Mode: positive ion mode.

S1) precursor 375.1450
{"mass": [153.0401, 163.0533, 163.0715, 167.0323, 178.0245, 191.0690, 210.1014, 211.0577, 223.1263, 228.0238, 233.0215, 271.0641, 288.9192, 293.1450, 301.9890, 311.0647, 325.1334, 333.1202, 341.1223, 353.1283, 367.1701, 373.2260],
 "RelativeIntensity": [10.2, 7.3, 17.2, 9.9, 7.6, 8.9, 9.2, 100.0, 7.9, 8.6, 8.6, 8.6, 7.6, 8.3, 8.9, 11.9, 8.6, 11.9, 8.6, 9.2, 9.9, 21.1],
 "ann": ["C4H9O6+", "C13H7+", "", "C8H7O4+", "", "C11H11O3+", "", "C10H11O5+", "", "", "", "", "", "", "", "", "", "", "", "", "", ""]}
Which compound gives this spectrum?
Ion formula probably C20H23O7+. This scan alone may not settle the call. (p = 0.80). RT = 4.3 min.
Chance of each structure for C20H22O7 [M+H]+: 0.05 COc1ccc(C=CC(=O)c2c(O)cc(OC)c(OC)c2OC)cc1OC; 0.04 COc1cc(C=CC(=O)c2c(OC)cc(OC)c(OC)c2O)cc(OC)c1; 0.03 5,6,7,3',4'-Pentamethoxyflavanone, COc1ccc(C2CC(=O)c3c(cc(OC)c(OC)c3OC)O2)cc1OC; 0.03 3',4',5,7,8-Pentamethoxyflavanone, COc1ccc(C2CC(=O)c3c(OC)cc(OC)c(OC)c3O2)cc1OC; 0.85 not listed

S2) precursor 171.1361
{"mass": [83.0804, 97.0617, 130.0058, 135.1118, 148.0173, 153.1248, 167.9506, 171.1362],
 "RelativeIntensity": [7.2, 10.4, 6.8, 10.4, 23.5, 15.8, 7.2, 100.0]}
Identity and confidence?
Composition C10H19O2+; not identified further. This scan alone may not settle the call. RT = 4.3 min

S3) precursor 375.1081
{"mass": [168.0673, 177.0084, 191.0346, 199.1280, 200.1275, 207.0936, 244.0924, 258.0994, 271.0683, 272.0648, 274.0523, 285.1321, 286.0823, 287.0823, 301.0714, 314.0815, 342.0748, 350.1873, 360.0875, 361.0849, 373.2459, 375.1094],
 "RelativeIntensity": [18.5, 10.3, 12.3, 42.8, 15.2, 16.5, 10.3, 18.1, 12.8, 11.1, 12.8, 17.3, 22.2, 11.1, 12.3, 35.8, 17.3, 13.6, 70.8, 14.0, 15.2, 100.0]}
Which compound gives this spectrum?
Composition C19H19O8+; not identified further. This scan alone may not settle the call. RT = 4.4 min

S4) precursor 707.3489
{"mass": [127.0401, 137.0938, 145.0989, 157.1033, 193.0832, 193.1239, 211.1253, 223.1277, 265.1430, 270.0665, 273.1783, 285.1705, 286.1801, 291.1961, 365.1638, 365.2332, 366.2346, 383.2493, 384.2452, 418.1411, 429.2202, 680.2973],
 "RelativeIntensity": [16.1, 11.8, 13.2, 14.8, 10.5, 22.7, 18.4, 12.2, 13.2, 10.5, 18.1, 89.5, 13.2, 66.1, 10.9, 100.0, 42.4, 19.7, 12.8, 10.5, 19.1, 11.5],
 "ann": ["", "", "", "", "", "", "", "", "C15H21O4+", "", "", "C15H25O5+", "", "C18H27O3+", "", "C21H33O5+", "", "", "", "", "", ""]}
What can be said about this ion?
Ion formula probably C33H55O16+. This scan alone may not settle the call. (p = 0.69). RT = 4.6 min

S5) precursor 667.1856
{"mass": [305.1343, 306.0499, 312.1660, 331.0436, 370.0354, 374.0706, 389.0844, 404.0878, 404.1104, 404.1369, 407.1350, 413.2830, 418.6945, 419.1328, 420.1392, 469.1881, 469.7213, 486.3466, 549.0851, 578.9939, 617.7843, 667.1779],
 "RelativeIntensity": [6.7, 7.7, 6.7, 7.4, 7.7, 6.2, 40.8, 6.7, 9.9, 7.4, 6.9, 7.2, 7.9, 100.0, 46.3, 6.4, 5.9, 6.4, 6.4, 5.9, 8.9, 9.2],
 "ann": ["", "", "", "C16H11O8+", "", "", "C19H17O9+", "", "", "", "", "", "", "C21H23O9+", "", "", "", "", "C24H21O15+", "", "", "precursor"]}
Identity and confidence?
Ion formula probably C30H35O17+. (p = 0.57). RT = 4.1 min

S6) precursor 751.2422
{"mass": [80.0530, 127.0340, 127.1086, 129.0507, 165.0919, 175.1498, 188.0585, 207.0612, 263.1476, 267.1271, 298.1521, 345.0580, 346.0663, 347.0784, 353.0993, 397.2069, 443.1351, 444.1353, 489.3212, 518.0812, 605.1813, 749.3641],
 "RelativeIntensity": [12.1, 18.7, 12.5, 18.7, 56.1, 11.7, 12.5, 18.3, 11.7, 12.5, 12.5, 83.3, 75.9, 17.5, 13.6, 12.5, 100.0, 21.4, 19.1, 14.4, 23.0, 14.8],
 "ann": ["", "", "", "C4H10NaO3+", "C10H13O2+", "", "", "C9H12NaO4+", "C12H23O6+", "", "", "", "", "C10H19O13+", "", "C17H33O10+", "", "", "", "", "C27H34NaO14+", ""]}
Which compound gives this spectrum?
Ion formula probably C33H44NaO18+. This scan alone may not settle the call. (p = 0.79). RT = 4.0 min

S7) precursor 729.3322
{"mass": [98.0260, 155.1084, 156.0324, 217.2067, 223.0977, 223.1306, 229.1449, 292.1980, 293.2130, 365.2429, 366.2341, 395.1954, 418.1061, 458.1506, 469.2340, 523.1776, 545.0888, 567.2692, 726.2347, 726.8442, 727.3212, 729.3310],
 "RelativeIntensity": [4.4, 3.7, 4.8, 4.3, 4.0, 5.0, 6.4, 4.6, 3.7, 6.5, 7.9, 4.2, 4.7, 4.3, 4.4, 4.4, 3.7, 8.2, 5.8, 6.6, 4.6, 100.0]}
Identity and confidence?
Ion formula probably C33H54NaO16+. Another ion of the same compound would help confirm this. RT = 4.6 min

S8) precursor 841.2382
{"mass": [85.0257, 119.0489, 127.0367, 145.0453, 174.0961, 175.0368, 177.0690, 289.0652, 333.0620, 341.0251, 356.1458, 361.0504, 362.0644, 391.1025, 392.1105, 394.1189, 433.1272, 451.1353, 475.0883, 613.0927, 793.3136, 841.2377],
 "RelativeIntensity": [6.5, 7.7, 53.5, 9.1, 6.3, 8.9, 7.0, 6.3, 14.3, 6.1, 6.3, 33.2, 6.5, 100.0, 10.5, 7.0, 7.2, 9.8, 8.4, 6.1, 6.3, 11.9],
 "ann": ["", "C8H7O+", "", "", "", "C10H7O3+", "C14H9+", "", "", "", "", "", "", "C19H19O9+", "", "", "C25H21O7+", "", "", "", "", "precursor"]}
Best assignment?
Ion formula probably C37H45O22+. This scan alone may not settle the call. (p = 0.79). RT = 4.1 min

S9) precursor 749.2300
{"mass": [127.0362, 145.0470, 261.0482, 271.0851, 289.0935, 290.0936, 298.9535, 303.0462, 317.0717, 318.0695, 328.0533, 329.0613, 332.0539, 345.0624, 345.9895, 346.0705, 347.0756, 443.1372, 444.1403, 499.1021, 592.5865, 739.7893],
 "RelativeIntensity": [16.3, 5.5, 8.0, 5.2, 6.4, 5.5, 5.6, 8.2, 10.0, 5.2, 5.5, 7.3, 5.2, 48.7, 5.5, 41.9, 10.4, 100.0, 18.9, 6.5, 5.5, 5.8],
 "ann": ["", "", "", "", "C12H17O8+", "", "", "C15H11O7+", "C9H17O12+", "", "", "", "", "", "", "", "", "C16H27O14+", "", "C21H23O14+", "", ""]}
Annotation?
Ion formula probably C35H41O18+. (p = 0.81). RT = 4.3 min

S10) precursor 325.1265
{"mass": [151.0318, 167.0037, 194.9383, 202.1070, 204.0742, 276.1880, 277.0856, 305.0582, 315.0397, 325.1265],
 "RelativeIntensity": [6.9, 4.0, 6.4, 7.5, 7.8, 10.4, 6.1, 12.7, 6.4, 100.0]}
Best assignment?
Composition C14H22NaO7+; not identified further. Another ion of the same compound would help confirm this. RT = 4.8 min

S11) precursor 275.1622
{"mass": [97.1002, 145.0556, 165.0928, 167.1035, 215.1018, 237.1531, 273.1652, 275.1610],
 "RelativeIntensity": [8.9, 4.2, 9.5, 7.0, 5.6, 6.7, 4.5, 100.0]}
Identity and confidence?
Composition C15H24NaO3+; not identified further. Another ion of the same compound would help confirm this. RT = 4.6 min

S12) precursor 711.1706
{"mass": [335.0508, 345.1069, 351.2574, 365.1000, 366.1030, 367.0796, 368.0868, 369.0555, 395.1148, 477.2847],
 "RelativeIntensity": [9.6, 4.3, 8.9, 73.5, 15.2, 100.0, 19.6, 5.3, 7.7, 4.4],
 "ann": ["", "C20H18NaO4+", "", "", "", "", "", "", "", ""]}
Annotation?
Ion formula probably C36H32NaO14+. (p = 0.83). RT = 4.9 min

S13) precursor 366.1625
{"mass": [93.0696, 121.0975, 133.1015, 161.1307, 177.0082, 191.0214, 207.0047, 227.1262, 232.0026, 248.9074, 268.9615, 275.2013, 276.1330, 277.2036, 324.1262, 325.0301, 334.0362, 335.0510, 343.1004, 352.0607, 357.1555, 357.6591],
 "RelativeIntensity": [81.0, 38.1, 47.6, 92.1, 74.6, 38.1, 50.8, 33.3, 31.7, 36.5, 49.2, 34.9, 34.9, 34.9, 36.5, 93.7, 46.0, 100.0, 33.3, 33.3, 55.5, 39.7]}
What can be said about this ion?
By mass alone: 133.1015 C10H13+, 93.0696 C7H9+. RT = 4.9 min

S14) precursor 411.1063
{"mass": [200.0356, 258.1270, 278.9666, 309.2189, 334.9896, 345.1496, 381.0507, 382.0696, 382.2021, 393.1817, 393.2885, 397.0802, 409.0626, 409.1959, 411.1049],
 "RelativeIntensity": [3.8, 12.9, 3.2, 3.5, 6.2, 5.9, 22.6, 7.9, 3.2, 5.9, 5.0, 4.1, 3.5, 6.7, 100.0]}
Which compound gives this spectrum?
Ion formula probably C20H20NaO8+. This scan alone may not settle the call. RT = 4.4 min

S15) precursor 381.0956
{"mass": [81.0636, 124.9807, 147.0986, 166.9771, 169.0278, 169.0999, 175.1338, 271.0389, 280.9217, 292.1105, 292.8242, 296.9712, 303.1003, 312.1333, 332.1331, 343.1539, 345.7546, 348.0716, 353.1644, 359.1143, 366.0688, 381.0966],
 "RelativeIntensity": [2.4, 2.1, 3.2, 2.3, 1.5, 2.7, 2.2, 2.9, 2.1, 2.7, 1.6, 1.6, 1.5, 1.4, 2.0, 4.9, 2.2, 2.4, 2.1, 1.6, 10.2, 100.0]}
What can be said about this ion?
Composition C19H18NaO7+; not identified further. This scan alone may not settle the call. RT = 4.0 min

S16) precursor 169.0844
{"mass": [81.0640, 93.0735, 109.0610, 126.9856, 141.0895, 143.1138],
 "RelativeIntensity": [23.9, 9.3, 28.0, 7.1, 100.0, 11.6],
 "ann": ["", "", "", "", "C8H13O2+ (loss of CO)", ""]}
Identity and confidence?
Composition C9H13O3+; not identified further. This scan alone may not settle the call. (p = 0.98). RT = 4.5 min

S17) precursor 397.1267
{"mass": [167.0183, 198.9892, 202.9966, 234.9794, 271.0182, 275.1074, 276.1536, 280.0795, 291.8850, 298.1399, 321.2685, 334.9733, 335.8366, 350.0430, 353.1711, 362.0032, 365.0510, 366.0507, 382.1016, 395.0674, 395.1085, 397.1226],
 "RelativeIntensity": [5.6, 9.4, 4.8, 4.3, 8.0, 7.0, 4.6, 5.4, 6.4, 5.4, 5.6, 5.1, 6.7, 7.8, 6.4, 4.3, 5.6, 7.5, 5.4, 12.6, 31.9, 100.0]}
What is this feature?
Ion formula probably C20H22NaO7+. This scan alone may not settle the call. RT = 4.9 min

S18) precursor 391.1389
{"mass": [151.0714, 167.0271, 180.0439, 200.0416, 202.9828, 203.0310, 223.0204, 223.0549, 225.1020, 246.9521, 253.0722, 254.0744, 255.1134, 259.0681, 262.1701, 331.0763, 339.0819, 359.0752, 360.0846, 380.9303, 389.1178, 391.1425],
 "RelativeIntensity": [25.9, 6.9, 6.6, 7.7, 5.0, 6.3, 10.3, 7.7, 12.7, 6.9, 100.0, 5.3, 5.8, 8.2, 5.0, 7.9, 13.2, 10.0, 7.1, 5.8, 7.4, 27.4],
 "ann": ["", "", "", "", "", "", "", "", "", "", "C12H13O6+", "", "", "", "", "", "C19H15O6+ (loss of CH8O2)", "", "", "", "", ""]}
What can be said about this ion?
Ion formula probably C20H23O8+. (p = 0.59). RT = 5.1 min

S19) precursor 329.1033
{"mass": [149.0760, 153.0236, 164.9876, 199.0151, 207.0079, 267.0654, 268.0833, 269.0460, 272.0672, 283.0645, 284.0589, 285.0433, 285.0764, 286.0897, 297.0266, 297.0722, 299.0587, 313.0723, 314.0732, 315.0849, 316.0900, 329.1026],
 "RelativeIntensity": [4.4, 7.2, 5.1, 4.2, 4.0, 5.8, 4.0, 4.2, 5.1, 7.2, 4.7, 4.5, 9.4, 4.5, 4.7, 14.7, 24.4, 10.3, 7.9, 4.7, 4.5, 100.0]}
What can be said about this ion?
Composition C18H17O6+; not identified further. This scan alone may not settle the call. RT = 4.1 min

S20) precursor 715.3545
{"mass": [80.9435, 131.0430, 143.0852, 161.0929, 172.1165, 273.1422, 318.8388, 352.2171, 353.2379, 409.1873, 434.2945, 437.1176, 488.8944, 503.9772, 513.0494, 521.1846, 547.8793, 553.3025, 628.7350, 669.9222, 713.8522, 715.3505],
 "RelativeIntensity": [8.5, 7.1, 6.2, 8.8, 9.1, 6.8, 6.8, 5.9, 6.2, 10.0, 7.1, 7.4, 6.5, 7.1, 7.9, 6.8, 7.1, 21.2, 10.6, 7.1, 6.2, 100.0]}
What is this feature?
Losses from the precursor: C6H10O5 to 553.3025. By mass alone: 143.0852 C11H11+. RT = 5.0 min

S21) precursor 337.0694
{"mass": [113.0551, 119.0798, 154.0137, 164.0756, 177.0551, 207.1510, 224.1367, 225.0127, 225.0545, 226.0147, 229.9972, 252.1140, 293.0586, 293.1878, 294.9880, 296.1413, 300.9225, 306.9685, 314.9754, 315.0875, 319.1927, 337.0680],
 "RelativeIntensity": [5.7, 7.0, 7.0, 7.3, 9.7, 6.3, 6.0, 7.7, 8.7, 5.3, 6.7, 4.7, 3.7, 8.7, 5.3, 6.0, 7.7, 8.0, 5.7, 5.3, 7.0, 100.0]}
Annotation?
Composition C17H14NaO6+; not identified further. Another ion of the same compound would help confirm this. RT = 4.8 min

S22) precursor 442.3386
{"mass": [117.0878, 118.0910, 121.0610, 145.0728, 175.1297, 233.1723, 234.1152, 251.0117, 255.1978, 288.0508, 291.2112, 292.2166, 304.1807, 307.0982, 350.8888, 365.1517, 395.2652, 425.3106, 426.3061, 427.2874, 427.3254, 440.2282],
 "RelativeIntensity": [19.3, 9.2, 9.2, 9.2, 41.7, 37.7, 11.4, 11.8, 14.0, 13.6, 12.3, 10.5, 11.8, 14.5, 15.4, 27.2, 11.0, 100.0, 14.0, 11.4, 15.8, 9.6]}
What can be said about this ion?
Ion formula probably C21H48NO8+. This scan alone may not settle the call. Much of the strong signal is not assigned to this ion. RT = 4.2 min

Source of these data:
Source: Citrus sinensis
Instrument: maXis 4G
Extract: ethanol (100%)
Material: leaf
Title: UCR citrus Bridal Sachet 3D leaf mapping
Keywords: citrus, orange, HLB, greening, leaf
Accession: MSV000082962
